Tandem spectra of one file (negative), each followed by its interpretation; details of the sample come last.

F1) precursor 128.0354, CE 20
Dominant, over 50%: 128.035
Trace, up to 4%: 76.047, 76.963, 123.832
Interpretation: Tentative composition C5H6NO3-. The spectrum may be mixed. It comes off at 2.4 min.

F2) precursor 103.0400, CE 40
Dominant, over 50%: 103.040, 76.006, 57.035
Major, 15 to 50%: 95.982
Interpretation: Losses from the precursor: CH2O2 to 57.035. Ion formula C4H7O3-; adduct and structure open. It comes off at 2.4 min.

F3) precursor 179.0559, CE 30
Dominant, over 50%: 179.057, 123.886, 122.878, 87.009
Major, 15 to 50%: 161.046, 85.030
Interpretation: Losses from the precursor: H2O to 161.046. Ion C6H11O6-, likely [M-H]- of C6H12O6; structure open. The spectrum may be mixed. It comes off at 2.4 min.

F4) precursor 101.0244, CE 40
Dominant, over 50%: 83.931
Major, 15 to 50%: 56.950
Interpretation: Ion formula C4H5O3-; adduct and structure open. This scan alone may not settle the call. The spectrum may be mixed. It comes off at 2.4 min.

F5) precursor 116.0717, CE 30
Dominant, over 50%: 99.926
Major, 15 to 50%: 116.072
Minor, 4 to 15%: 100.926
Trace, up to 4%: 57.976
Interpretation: Ion formula C5H10NO2-; adduct and structure open. The spectrum may be mixed. It comes off at 2.4 min.

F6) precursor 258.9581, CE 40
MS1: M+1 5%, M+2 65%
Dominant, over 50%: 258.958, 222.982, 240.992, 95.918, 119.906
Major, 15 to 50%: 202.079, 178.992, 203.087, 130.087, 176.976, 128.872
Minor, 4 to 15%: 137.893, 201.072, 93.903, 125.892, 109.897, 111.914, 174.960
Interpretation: Losses from the precursor: HCl to 222.982, HPO3 to 178.992. No confident formula. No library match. It comes off at 2.5 min.

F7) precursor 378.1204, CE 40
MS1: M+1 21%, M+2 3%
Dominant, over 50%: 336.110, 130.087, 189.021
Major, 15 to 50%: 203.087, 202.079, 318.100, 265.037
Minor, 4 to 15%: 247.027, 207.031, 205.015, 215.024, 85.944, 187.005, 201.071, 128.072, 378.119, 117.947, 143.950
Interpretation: Losses from the precursor: C2H2O to 336.110, C2H4O2 to 318.100. Fragments with one fitting formula: 130.087 C6H12NO2-, 128.072 C6H10NO2-. No confident formula. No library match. It comes off at 2.5 min.

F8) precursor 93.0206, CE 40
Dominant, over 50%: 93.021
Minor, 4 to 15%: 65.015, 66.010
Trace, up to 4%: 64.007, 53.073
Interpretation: Losses from the precursor: HCN to 66.010. Ion C3HN4-, likely [M-H]- of C3H2N4; structure open. It comes off at 2.5 min.

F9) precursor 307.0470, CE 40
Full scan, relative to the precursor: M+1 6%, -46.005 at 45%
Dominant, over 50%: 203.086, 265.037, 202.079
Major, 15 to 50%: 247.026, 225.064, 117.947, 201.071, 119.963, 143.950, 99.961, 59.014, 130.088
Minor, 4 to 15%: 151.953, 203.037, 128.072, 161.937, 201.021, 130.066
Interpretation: Losses from the precursor: C2H2O to 265.037, C2H4O2 to 247.026. Fragments with one fitting formula: 130.088 C6H12NO2-, 128.072 C6H10NO2-, 59.014 C2H3O2-. No confident formula. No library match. It comes off at 2.5 min.

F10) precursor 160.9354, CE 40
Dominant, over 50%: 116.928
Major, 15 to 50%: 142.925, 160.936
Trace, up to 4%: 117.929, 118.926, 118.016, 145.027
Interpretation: Reads as inorganic or metal-containing ion. Estimated probability 0.80. It comes off at 2.5 min.

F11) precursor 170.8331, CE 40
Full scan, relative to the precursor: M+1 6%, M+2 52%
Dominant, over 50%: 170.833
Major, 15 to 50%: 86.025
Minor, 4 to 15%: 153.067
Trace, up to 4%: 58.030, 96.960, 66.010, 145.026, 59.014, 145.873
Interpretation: No confident formula. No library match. It comes off at 2.5 min.

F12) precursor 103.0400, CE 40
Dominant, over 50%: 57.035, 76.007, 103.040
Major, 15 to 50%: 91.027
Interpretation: Losses from the precursor: CH2O2 to 57.035. Ion formula C4H7O3-; adduct and structure open. It comes off at 2.5 min.

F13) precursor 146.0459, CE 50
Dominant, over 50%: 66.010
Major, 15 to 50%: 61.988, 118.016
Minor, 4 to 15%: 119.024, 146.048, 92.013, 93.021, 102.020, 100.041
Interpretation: Ion formula C5H8NO4-; adduct and structure open. It comes off at 2.5 min.

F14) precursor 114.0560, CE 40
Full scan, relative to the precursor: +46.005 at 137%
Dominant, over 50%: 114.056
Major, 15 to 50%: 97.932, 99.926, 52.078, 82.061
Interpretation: Tentative composition C5H8NO2-. It comes off at 2.5 min.

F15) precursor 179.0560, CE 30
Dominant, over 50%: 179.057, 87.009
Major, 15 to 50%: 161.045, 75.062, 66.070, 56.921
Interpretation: Losses from the precursor: H2O to 161.045. Ion C6H11O6-, likely [M-H]- of C6H12O6; structure open. Estimated probability 0.84. It comes off at 2.5 min.
Structure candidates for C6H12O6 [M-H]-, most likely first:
- 0.30 myo-Inositol, OC1C(O)C(O)C(O)C(O)C1O
- 0.70 something else

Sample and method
MS platform: Thermo Orbitrap Exploris 120
Sample metadata: run type: pooled QC; chromatography: HILIC; Atlantis Premier BEH Z-HILIC Column (2.1 × 100 mm, 1.7 μm); material: Colon
Dataset: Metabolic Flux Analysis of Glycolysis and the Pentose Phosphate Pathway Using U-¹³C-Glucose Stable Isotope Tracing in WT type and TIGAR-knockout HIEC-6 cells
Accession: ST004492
